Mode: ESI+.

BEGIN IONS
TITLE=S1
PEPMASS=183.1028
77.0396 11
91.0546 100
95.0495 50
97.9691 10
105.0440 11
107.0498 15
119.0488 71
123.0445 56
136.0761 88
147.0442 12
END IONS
Low-mass fragments fit 123.0445 C7H7O2+, 107.0498 C7H7O+, 95.0495 C6H7O+, 91.0546 C7H7+. No confident formula. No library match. Eluted at 36 s.

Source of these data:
Instrument: maXis
Material: synthetic N-acyl amide mixture from C10:0 fatty acid
Method: LC-MS/MS positive mode, maXis Q-ToF
Run type: standard
Data set: Synthetic mixtures of acyl amides
Accession: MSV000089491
